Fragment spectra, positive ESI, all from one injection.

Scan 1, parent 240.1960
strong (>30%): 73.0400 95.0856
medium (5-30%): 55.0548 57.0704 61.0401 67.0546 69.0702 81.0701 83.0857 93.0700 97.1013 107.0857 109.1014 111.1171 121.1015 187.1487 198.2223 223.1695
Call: Ion formula C14H26NO2+; adduct and structure open. Observed at 4.2 min.
Annotated peaks: m/z 55.0548 C4H7+; m/z 57.0704 C4H9+; m/z 67.0546 C5H7+; m/z 69.0702 C5H9+; m/z 81.0701 C6H9+; m/z 83.0857 C6H11+; m/z 93.0700 C7H9+; m/z 95.0856 C7H11+; m/z 97.1013 C7H13+; m/z 107.0857 C8H11+; m/z 109.1014 C8H13+; m/z 111.1171 C8H15+; m/z 121.1015 C9H13+; m/z 187.1487 C14H19+; m/z 223.1695 C14H23O2+

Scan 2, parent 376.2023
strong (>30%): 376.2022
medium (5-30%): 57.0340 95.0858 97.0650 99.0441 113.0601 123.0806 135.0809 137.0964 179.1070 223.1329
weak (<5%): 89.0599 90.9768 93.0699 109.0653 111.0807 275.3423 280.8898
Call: By mass alone: 137.0964 C9H13O+, 135.0809 C9H11O+, 123.0806 C8H11O+, 113.0601 C6H9O2+, 111.0807 C7H11O+, 109.0653 C7H9O+, 99.0441 C5H7O2+, 97.0650 C6H9O+, 95.0858 C7H11+, 93.0699 C7H9+, 89.0599 C4H9O2+, 57.0340 C3H5O+. Observed at 4.1 min.

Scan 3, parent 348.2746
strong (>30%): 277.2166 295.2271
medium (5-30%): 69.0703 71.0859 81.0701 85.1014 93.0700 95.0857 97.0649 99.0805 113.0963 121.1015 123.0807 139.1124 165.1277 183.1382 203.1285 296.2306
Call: A weak lead: FA 18:1;O3, C18H34O5, [M+NH4]+. Observed at 4.1 min.
Annotated peaks: m/z 69.0703 C5H9+; m/z 71.0859 C5H11+; m/z 81.0701 C6H9+; m/z 85.1014 C6H13+; m/z 93.0700 C7H9+; m/z 95.0857 C7H11+; m/z 97.0649 C6H9O+; m/z 99.0805 C6H11O+; m/z 113.0963 C7H13O+; m/z 121.1015 C9H13+; m/z 123.0807 C8H11O+; m/z 139.1124 C9H15O+; m/z 165.1277 C11H17O+; m/z 183.1382 C11H19O2+; m/z 203.1285 C10H19O4+; m/z 277.2166 C18H29O2+; m/z 295.2271 C18H31O3+

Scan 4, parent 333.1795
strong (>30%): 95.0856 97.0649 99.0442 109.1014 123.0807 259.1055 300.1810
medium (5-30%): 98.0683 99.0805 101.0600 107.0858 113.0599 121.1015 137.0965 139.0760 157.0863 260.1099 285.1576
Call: By mass alone: 157.0863 C8H13O3+, 139.0760 C8H11O2+, 137.0965 C9H13O+, 123.0807 C8H11O+, 121.1015 C9H13+, 113.0599 C6H9O2+, 109.1014 C8H13+, 107.0858 C8H11+, 101.0600 C5H9O2+, 99.0805 C6H11O+, 99.0442 C5H7O2+, 97.0649 C6H9O+, 95.0856 C7H11+. Observed at 4.0 min.

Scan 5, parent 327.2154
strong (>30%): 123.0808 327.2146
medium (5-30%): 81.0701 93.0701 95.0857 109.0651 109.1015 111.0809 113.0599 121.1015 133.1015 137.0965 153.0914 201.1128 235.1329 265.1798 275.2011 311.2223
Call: By mass alone: 153.0914 C9H13O2+, 137.0965 C9H13O+, 133.1015 C10H13+, 123.0808 C8H11O+, 121.1015 C9H13+, 113.0599 C6H9O2+, 111.0809 C7H11O+, 109.1015 C8H13+, 109.0651 C7H9O+, 95.0857 C7H11+, 93.0701 C7H9+, 81.0701 C6H9+. Observed at 4.4 min.

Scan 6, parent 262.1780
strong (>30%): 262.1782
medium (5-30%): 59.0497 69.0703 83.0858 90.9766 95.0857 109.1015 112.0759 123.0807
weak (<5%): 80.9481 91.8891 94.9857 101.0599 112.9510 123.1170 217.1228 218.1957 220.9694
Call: Ion formula C14H25NNaO2+; adduct and structure open. Another ion of the same compound would help confirm this. Observed at 4.2 min.
Annotated peaks: m/z 59.0497 C3H7O+; m/z 69.0703 C5H9+; m/z 83.0858 C6H11+; m/z 95.0857 C7H11+; m/z 101.0599 C5H9O2+; m/z 109.1015 C8H13+; m/z 112.0759 C6H10NO+; m/z 123.0807 C8H11O+; m/z 123.1170 C9H15+; m/z 262.1782 C14H25NNaO2+ (precursor)

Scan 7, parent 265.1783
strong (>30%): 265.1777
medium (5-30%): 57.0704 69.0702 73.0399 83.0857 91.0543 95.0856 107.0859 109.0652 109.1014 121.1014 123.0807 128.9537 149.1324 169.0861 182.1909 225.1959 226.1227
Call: By mass alone: 149.1324 C11H17+, 123.0807 C8H11O+, 121.1014 C9H13+, 109.1014 C8H13+, 109.0652 C7H9O+, 107.0859 C8H11+, 95.0856 C7H11+, 91.0543 C7H7+, 83.0857 C6H11+, 73.0399 C2H5N2O+, 69.0702 C5H9+, 57.0704 C4H9+. Observed at 4.4 min.

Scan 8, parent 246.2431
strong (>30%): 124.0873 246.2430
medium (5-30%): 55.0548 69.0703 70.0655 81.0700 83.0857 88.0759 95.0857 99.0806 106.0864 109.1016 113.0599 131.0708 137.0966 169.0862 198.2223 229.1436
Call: By mass alone: 106.0864 C4H12NO2+, 88.0759 C4H10NO+. Observed at 4.0 min.

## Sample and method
Sample: blank or medium control
